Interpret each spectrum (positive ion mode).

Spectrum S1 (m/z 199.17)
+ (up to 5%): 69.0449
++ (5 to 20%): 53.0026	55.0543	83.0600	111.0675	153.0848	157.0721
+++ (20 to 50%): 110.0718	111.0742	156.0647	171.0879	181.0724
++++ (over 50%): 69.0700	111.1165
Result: Fragments with one fitting formula: 111.1165 C8H15+, 69.0700 C5H9+, 55.0543 C4H7+. RT 9.5 min.

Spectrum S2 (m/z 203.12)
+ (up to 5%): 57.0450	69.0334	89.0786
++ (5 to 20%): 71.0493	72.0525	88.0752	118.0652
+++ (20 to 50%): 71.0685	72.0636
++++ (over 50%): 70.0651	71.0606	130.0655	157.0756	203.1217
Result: Fragments with one fitting formula: 130.0655 C9H8N+, 88.0752 C4H10NO+, 71.0606 C3H7N2+, 71.0493 C4H7O+, 70.0651 C4H8N+. Often a marker: 130.0655 (indole methylene), 70.0651 (proline immonium); isomers are possible. RT 9.3 min.

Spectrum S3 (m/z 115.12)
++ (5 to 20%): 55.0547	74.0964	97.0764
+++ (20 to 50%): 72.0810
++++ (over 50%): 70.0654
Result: No annotation. RT 9.6 min.

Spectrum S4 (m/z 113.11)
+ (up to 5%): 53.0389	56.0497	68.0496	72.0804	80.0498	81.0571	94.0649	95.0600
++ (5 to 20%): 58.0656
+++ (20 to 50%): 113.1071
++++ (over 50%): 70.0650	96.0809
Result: Not annotated. RT 9.6 min.

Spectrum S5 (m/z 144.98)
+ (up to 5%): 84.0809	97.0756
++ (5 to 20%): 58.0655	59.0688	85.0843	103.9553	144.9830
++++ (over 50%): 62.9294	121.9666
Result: Likely inorganic or metal-containing ion. This scan alone may not settle the call. Confidence 0.78. RT 9.3 min.

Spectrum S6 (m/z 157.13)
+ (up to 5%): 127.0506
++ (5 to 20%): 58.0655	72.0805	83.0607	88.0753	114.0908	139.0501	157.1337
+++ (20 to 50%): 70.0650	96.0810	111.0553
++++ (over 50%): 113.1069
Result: Fragments with one fitting formula: 113.1069 C6H13N2+. RT 9.4 min.

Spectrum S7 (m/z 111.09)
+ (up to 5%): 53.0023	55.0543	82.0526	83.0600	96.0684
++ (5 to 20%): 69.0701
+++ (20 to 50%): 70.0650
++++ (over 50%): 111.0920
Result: Fragments with one fitting formula: 83.0600 C4H7N2+, 70.0650 C4H8N+, 69.0701 C5H9+, 55.0543 C4H7+. Often a marker: 70.0650 (proline immonium); isomers are possible. RT 9.5 min.

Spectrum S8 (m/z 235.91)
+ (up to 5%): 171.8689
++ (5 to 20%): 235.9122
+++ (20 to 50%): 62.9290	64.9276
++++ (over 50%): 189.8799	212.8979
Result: Likely inorganic or metal-containing ion. Confidence 0.80. RT 9.4 min.

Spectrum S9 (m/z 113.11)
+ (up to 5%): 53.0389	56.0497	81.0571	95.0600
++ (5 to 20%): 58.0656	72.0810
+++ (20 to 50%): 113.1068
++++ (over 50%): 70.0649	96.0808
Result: Unknown. RT 9.3 min.

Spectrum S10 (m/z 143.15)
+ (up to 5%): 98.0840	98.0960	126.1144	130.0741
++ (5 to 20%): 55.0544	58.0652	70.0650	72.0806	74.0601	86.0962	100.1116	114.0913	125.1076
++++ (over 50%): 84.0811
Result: No annotation. RT 9.4 min.

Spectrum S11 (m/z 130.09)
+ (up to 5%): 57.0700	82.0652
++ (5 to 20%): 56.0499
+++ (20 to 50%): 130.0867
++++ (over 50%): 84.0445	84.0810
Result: Unknown. RT 9.7 min.

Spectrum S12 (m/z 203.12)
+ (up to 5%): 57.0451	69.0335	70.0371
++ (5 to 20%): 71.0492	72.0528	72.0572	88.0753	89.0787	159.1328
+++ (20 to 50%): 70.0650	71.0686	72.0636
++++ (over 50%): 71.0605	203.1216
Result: Fragments with one fitting formula: 88.0753 C4H10NO+, 71.0605 C3H7N2+, 71.0492 C4H7O+, 70.0650 C4H8N+. Often a marker: 70.0650 (proline immonium); isomers are possible. RT 9.6 min.

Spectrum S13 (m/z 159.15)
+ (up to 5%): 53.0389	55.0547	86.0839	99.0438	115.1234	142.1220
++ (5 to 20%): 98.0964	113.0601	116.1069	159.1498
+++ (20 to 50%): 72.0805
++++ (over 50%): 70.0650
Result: Fragments with one fitting formula: 116.1069 C6H14NO+, 98.0964 C6H12N+, 72.0805 C4H10N+, 70.0650 C4H8N+. Often a marker: 70.0650 (proline immonium); isomers are possible. RT 9.5 min.

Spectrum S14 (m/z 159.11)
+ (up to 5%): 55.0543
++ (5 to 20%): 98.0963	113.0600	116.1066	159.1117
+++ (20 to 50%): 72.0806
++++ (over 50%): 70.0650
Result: No confident match or formula. RT 9.4 min.

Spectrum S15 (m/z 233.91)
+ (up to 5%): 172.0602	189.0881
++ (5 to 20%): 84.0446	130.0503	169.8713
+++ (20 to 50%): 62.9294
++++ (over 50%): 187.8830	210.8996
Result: Likely inorganic or metal-containing ion. Confidence 0.80. RT 9.3 min.

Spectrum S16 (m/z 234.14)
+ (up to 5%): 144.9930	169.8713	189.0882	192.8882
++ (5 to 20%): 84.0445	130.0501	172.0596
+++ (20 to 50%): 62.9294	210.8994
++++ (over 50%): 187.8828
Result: Unassigned. RT 9.4 min.

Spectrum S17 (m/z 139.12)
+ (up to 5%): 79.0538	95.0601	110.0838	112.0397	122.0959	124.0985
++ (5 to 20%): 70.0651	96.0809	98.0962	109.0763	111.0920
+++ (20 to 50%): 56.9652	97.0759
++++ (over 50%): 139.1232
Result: No annotation. RT 9.4 min.

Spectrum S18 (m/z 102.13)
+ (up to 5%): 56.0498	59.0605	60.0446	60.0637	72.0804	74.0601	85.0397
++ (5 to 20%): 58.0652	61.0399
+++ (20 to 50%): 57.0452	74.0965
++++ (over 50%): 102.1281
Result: Unknown. RT 9.5 min.

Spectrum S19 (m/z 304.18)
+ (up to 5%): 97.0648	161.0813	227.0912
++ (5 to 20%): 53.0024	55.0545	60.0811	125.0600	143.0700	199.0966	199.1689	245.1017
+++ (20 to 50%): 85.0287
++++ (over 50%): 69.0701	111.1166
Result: Fragments with one fitting formula: 125.0600 C7H9O2+, 111.1166 C8H15+, 85.0287 C4H5O2+, 69.0701 C5H9+, 60.0811 C3H10N+, 55.0545 C4H7+. Often a marker: 85.0287 (the acylcarnitine marker); isomers are possible. RT 9.6 min.

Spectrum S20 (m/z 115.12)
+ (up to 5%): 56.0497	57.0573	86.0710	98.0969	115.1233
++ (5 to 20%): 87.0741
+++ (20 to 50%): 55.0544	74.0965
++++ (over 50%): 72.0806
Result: No confident match or formula. RT 9.3 min.

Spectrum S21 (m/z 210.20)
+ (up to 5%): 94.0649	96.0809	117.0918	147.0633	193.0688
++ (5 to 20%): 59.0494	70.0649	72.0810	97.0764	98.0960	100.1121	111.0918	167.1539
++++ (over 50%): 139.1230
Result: No annotation. RT 9.7 min.

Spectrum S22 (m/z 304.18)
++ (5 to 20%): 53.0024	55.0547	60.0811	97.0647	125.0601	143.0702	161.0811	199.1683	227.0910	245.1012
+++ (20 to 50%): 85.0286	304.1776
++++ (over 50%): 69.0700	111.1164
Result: Fragments with one fitting formula: 125.0601 C7H9O2+, 111.1164 C8H15+, 97.0647 C6H9O+, 85.0286 C4H5O2+, 69.0700 C5H9+, 60.0811 C3H10N+, 55.0547 C4H7+. Often a marker: 85.0286 (the acylcarnitine marker); isomers are possible. RT 9.3 min.

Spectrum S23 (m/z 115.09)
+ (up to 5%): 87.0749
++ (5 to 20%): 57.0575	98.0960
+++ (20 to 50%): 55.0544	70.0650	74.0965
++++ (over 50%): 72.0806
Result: Unknown. RT 9.4 min.

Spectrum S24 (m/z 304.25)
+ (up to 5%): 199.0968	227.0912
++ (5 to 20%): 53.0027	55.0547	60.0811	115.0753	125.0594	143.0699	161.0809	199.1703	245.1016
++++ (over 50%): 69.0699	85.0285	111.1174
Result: Fragments with one fitting formula: 161.0809 C7H13O4+, 115.0753 C6H11O2+, 111.1174 C8H15+, 85.0285 C4H5O2+, 69.0699 C5H9+, 60.0811 C3H10N+, 55.0547 C4H7+. Often a marker: 85.0285 (the acylcarnitine marker); isomers are possible. RT 9.6 min.

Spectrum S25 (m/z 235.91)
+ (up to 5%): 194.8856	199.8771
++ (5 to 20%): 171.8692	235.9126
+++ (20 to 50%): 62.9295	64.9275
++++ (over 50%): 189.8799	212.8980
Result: Likely inorganic or metal-containing ion. Confidence 0.80. RT 9.7 min.

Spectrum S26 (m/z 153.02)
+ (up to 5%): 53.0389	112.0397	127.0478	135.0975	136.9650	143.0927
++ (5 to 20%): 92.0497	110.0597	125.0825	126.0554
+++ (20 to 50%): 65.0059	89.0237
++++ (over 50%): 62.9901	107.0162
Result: Fragments with one fitting formula: 92.0497 C6H6N+, 89.0237 C3H5O3+. RT 9.7 min.

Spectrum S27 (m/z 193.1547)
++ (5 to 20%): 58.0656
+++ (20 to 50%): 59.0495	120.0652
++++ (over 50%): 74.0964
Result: Fragments with one fitting formula: 120.0652 C4H10NO3+, 74.0964 C4H12N+, 59.0495 C3H7O+, 58.0656 C3H8N+. RT 9.5 min.

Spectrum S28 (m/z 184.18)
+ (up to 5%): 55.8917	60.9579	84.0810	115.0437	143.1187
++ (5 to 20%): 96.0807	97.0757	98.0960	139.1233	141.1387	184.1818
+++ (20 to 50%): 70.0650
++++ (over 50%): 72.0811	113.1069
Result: Fragments with one fitting formula: 141.1387 C8H17N2+, 139.1233 C8H15N2+, 113.1069 C6H13N2+, 98.0960 C6H12N+, 97.0757 C5H9N2+, 96.0807 C6H10N+, 72.0811 C4H10N+, 70.0650 C4H8N+. Often a marker: 70.0650 (proline immonium); isomers are possible. RT 9.5 min.

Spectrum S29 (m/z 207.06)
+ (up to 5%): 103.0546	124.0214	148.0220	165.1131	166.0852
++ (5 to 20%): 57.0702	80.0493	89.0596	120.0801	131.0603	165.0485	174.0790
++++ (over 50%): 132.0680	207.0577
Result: Fragments with one fitting formula: 131.0603 C8H7N2+, 80.0493 C5H6N+. RT 9.4 min.

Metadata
Organism or sample type: Homo sapiens
Mass spectrometer: Q Exactive
Sample: material: urine; smoking: NonSmoker; clinical group: resistant hypertension patients; method: pHILIC, Q Exactive, positive mode MS/MS; extract: chloroform/methanol/water (1:3:1)
Project: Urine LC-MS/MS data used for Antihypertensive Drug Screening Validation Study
